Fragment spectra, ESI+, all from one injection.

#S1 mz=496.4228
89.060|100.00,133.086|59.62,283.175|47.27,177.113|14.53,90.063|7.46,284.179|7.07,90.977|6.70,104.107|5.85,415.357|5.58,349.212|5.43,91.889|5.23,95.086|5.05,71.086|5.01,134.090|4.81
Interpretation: Ion C26H58NO7+, likely [M+NH4]+ of C26H54O7; structure open. Estimated probability 0.88. It comes off at 390 s.
Peak assignments: 283.175 C12H27O7+ | 95.086 C7H11+ | 71.086 C5H11+
Ranked candidates for C26H54O7 [M+NH4]+: 3,6,9,12,15,18-Hexaoxadotriacontan-1-ol, CCCCCCCCCCCCCCOCCOCCOCCOCCOCCOCCO 30% | CCCCCCCCCCCCC(C)OCCOCCOCCOCCOCCOCCO (in silico) 7% | something else 63%

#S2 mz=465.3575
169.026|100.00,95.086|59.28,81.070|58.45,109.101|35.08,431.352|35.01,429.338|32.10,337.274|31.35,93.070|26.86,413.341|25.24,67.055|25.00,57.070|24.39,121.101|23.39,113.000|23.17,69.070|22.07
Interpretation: Best ion formula, uncertain: C28H49O5+. Estimated probability 0.88. It comes off at 391 s.
Peak assignments: 429.338 C28H45O3+ (loss of 2 H2O) | 337.274 C21H37O3+ | 121.101 C9H13+ | 109.101 C8H13+ | 95.086 C7H11+ | 93.070 C7H9+ | 81.070 C6H9+ | 69.070 C5H9+ | 67.055 C5H7+ | 57.070 C4H9+

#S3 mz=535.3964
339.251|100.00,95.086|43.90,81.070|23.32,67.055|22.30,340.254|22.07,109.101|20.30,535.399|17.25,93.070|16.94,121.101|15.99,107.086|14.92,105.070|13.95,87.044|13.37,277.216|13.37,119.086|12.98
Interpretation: By mass alone: 121.101 C9H13+, 119.086 C9H11+, 109.101 C8H13+, 107.086 C8H11+, 105.070 C8H9+, 95.086 C7H11+, 93.070 C7H9+, 87.044 C4H7O2+, 81.070 C6H9+, 67.055 C5H7+. No formula scored well. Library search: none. It comes off at 392 s.

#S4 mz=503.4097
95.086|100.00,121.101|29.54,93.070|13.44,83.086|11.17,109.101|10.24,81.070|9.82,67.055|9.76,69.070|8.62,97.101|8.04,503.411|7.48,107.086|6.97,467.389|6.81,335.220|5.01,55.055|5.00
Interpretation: Best ion formula, uncertain: C32H55O4+. This spectrum alone may not be enough to confirm it. Estimated probability 0.55. It comes off at 392 s.
Peak assignments: 503.411 precursor | 467.389 C32H51O2+ (loss of 2 H2O) | 121.101 C9H13+ | 109.101 C8H13+ | 107.086 C8H11+ | 97.101 C7H13+ | 95.086 C7H11+ | 93.070 C7H9+ | 83.086 C6H11+ | 81.070 C6H9+ | 69.070 C5H9+ | 67.055 C5H7+ | 55.055 C4H7+

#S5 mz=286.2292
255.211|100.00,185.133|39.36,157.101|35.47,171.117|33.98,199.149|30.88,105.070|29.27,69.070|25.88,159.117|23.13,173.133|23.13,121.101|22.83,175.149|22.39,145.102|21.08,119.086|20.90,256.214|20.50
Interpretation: By mass alone: 173.133 C13H17+, 171.117 C13H15+, 159.117 C12H15+, 157.101 C12H13+, 145.102 C11H13+, 121.101 C9H13+, 119.086 C9H11+, 105.070 C8H9+, 69.070 C5H9+. No formula scored well. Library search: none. It comes off at 393 s.

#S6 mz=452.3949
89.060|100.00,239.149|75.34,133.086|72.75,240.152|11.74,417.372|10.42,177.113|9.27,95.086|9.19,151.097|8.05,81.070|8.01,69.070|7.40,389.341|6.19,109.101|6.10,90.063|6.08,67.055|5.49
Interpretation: Likely CCCCCCCCCCCCCCOCCOCCOCCOCCOCCO or a close isomer (C24H50O6, [M+NH4]+). Estimated probability 0.71. It comes off at 393 s.
Peak assignments: 239.149 C10H23O6+ | 151.097 C6H15O4+ | 109.101 C8H13+ | 95.086 C7H11+ | 81.070 C6H9+ | 69.070 C5H9+ | 67.055 C5H7+
Ranked candidates for C24H50O6 [M+NH4]+: CCCCCCCCCCCCCCOCCOCCOCCOCCOCCO 71% | something else 29%

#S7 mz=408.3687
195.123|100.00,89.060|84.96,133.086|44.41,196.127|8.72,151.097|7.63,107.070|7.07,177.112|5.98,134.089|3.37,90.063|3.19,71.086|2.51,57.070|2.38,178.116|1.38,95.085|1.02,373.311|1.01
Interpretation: [M+NH4]+ of C22H46O5; a weak lead is 2-[2-[2-(2-tetradecoxyethoxy)ethoxy]ethoxy]ethanol, CCCCCCCCCCCCCCOCCOCCOCCOCCO or something close to it. Estimated probability 0.64. It comes off at 393 s.
Peak assignments: 195.123 C8H19O5+ | 151.097 C6H15O4+ | 107.070 C4H11O3+
Ranked candidates for C22H46O5 [M+NH4]+: 2-[2-[2-(2-tetradecoxyethoxy)ethoxy]ethoxy]ethanol, CCCCCCCCCCCCCCOCCOCCOCCOCCO 64% | something else 36%

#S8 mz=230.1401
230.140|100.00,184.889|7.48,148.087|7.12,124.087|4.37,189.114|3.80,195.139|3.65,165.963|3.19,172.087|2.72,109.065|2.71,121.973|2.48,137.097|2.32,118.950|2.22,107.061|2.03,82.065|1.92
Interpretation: Best ion formula, uncertain: C12H16N5+. A better scan would help confirm this. It comes off at 394 s.

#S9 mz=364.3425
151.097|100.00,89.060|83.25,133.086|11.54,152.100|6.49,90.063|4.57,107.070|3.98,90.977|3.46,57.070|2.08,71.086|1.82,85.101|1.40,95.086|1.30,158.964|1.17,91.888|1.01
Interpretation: [M+NH4]+ of C20H42O4; a weak lead is 2-[2-(2-tetradecoxyethoxy)ethoxy]ethanol, CCCCCCCCCCCCCCOCCOCCOCCO or something close to it. Estimated probability 0.59. It comes off at 394 s.
Peak assignments: 151.097 C6H15O4+
Ranked candidates for C20H42O4 [M+NH4]+: 2-[2-(2-tetradecoxyethoxy)ethoxy]ethanol, CCCCCCCCCCCCCCOCCOCCOCCO 59% | something else 41%

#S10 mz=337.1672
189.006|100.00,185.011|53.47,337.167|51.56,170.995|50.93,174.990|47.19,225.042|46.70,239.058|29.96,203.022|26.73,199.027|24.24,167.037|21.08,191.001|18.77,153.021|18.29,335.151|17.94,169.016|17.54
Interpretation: Reads as metal adduct ion. Estimated probability 0.88. It comes off at 395 s.

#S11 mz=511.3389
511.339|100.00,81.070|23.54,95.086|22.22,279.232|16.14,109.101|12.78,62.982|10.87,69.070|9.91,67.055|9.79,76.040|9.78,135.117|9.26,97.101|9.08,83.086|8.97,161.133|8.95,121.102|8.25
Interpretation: Best ion formula, uncertain: C30H48NaO5+. Another ion of the same compound would help confirm this. Estimated probability 0.67. It comes off at 395 s.
Peak assignments: 511.339 precursor | 279.232 C18H31O2+ | 161.133 C12H17+ | 135.117 C10H15+ | 121.102 C9H13+ | 109.101 C8H13+ | 97.101 C7H13+ | 95.086 C7H11+ | 83.086 C6H11+ | 81.070 C6H9+ | 69.070 C5H9+ | 67.055 C5H7+

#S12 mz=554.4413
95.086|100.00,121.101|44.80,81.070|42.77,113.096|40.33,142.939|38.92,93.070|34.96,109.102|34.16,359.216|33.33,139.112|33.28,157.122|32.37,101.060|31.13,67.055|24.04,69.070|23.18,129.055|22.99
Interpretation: Candidate ion formulas, none certain: C32H60NO6+ (85% of fragment height). Top candidate: [M+NH4]+ of C32H56O6. Under C32H60NO6+: fragments: 157.122 C9H17O2+, 139.112 C9H15O+, 129.055 C6H9O3+, 121.101 C9H13+, 113.096 C7H13O+, 109.102 C8H13+, 101.060 C5H9O2+, 95.086 C7H11+, 93.070 C7H9+, 81.070 C6H9+, 69.070 C5H9+, 67.055 C5H7+. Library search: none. It comes off at 396 s.

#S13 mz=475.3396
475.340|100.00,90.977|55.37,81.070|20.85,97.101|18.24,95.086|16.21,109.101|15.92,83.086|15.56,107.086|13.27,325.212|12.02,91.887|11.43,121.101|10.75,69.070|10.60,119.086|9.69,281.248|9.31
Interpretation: Best ion formula, uncertain: C27H48NaO5+. Another ion of the same compound would help confirm this. Estimated probability 0.73. It comes off at 396 s.
Peak assignments: 475.340 precursor | 281.248 C18H33O2+ | 121.101 C9H13+ | 119.086 C9H11+ | 109.101 C8H13+ | 107.086 C8H11+ | 97.101 C7H13+ | 95.086 C7H11+ | 83.086 C6H11+ | 81.070 C6H9+ | 69.070 C5H9+

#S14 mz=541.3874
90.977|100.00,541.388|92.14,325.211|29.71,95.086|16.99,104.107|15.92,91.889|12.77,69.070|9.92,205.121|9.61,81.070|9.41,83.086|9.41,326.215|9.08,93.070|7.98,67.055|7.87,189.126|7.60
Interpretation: By mass alone: 104.107 C5H14NO+, 95.086 C7H11+, 93.070 C7H9+, 83.086 C6H11+, 81.070 C6H9+, 69.070 C5H9+, 67.055 C5H7+. Often a marker: 104.107 (choline); isomers are possible. No formula scored well. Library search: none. It comes off at 397 s.

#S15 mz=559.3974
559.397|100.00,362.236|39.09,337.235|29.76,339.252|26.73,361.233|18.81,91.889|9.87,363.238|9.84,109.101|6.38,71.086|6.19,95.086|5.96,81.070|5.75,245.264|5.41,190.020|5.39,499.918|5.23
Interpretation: By mass alone: 109.101 C8H13+, 95.086 C7H11+, 81.070 C6H9+, 71.086 C5H11+. No formula scored well. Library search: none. It comes off at 397 s.

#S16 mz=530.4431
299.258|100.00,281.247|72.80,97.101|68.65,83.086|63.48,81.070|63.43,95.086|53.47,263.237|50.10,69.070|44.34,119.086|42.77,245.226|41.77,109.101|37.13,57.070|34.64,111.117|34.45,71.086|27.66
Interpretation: Ion C30H60NO6+, likely [M+NH4]+ of C30H56O6; structure open. A better scan would help confirm this. Estimated probability 0.84. It comes off at 397 s.
Peak assignments: 299.258 C18H35O3+ | 281.247 C18H33O2+ | 263.237 C18H31O+ | 245.226 C18H29+ | 119.086 C9H11+ | 111.117 C8H15+ | 109.101 C8H13+ | 97.101 C7H13+ | 95.086 C7H11+ | 83.086 C6H11+ | 81.070 C6H9+ | 71.086 C5H11+ | 69.070 C5H9+ | 57.070 C4H9+

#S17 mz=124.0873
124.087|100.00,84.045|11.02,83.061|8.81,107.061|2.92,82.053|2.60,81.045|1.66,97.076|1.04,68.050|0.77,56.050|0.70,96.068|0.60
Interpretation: The ion is C6H10N3+. Estimated probability 0.96. It comes off at 398 s.
Peak assignments: 124.087 precursor | 107.061 C6H7N2+ (loss of NH3) | 97.076 C5H9N2+ (loss of HCN) | 83.061 C4H7N2+ (loss of C2H3N) | 81.045 C4H5N2+ (loss of C2H5N) | 68.050 C4H6N+ (loss of C2H4N2) | 56.050 C3H6N+ (loss of C3H4N2)

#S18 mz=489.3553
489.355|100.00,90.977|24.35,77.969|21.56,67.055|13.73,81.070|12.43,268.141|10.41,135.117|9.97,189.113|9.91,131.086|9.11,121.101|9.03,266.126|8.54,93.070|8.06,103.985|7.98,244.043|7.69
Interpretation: The ion is C28H50NaO5+. Another ion of the same compound would help confirm this. It comes off at 398 s.

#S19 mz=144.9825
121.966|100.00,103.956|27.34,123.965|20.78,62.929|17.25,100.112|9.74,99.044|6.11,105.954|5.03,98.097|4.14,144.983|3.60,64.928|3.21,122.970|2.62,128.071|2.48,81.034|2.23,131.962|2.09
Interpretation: Reads as inorganic or metal-containing ion. Estimated probability 0.80. It comes off at 399 s.

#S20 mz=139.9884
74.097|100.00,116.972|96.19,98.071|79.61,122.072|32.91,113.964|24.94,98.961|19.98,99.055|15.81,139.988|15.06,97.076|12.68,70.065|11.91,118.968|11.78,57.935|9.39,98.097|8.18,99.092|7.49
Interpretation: Reads as inorganic or metal-containing ion. A better scan would help confirm this. Estimated probability 0.78. It comes off at 399 s.

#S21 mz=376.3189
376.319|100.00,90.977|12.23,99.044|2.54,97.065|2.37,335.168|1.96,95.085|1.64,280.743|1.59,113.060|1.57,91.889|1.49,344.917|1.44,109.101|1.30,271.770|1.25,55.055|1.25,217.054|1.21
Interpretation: The ion is C22H43NNaO2+. Another ion of the same compound would help confirm this. It comes off at 401 s.

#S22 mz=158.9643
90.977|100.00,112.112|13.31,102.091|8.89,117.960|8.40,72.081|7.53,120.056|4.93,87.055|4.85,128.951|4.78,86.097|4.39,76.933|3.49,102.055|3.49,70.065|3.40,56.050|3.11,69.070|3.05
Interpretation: Reads as inorganic or metal-containing ion. A better scan would help confirm this. Estimated probability 0.78. It comes off at 404 s.

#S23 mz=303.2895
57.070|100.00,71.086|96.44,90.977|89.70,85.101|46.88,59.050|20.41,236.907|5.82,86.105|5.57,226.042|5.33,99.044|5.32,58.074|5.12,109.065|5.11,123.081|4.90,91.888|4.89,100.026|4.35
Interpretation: [M+H]+ of C18H38O3; a weak lead is 1-(1-dodecoxypropan-2-yloxy)propan-2-ol, CCCCCCCCCCCCOCC(C)OCC(C)O or something close to it. Estimated probability 0.53. It comes off at 404 s.
Peak assignments: 85.101 C6H13+ | 71.086 C5H11+ | 59.050 C3H7O+ | 57.070 C4H9+
Ranked candidates for C18H38O3 [M+H]+: 1-(1-dodecoxypropan-2-yloxy)propan-2-ol, CCCCCCCCCCCCOCC(C)OCC(C)O 53% | 2-(2-dodecoxypropoxy)propan-1-ol, CCCCCCCCCCCCOC(C)COC(C)CO 8% | 2-(2-tetradecoxyethoxy)ethanol, CCCCCCCCCCCCCCOCCOCCO 3% | something else 36%

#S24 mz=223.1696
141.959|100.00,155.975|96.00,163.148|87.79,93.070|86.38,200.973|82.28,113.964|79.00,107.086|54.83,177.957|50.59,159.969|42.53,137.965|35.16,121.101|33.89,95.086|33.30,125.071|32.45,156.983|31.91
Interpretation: Best ion formula, uncertain: C14H23O2+. Some main peaks are unassigned, so the spectrum may be mixed. It comes off at 405 s.

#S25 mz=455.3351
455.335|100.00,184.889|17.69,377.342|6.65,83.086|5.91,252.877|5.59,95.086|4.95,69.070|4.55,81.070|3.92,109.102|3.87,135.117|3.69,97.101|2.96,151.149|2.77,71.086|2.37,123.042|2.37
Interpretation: Best ion formula, uncertain: C24H48NaO6+. A better scan would help confirm this. Estimated probability 0.73. It comes off at 405 s.
Peak assignments: 455.335 precursor | 151.149 C11H19+ | 135.117 C10H15+ | 123.042 C5H8NaO2+ | 109.102 C8H13+ | 97.101 C7H13+ | 95.086 C7H11+ | 83.086 C6H11+ | 81.070 C6H9+ | 71.086 C5H11+ | 69.070 C5H9+

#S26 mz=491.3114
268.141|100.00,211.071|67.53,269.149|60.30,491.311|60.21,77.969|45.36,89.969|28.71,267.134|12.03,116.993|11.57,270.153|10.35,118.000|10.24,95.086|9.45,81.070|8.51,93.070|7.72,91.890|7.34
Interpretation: By mass alone: 95.086 C7H11+, 93.070 C7H9+, 81.070 C6H9+. No formula scored well. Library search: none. It comes off at 406 s.

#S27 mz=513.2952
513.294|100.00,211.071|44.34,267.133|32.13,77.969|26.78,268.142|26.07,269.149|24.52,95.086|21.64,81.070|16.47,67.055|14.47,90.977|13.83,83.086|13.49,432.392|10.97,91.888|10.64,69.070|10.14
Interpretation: By mass alone: 95.086 C7H11+, 83.086 C6H11+, 81.070 C6H9+, 69.070 C5H9+, 67.055 C5H7+. No formula scored well. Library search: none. It comes off at 407 s.

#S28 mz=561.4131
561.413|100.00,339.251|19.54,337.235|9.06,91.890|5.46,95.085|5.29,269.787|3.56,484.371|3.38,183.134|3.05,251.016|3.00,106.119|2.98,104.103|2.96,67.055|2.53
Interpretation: Best ion formula, uncertain: C32H58NaO6+. A better scan would help confirm this. Estimated probability 0.74. It comes off at 408 s.
Peak assignments: 561.413 precursor | 339.251 C18H36NaO4+ | 337.235 C18H34NaO4+ | 95.085 C7H11+ | 67.055 C5H7+

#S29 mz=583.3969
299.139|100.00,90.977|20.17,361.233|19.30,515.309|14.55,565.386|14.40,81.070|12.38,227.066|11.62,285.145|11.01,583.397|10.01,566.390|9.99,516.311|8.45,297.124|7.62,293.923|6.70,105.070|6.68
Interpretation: Neutral losses: H2O to 565.386. By mass alone: 105.070 C8H9+, 81.070 C6H9+. Candidate ion formulas, none certain: C31H55N2O8+ (52% of fragment height). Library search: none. It comes off at 410 s.

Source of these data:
Organism: Homo sapiens
Instrument: Q Exactive
Study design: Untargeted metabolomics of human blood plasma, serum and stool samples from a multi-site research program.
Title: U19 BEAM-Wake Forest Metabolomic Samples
Keywords: Serum, Plasma, Fecal
Accession: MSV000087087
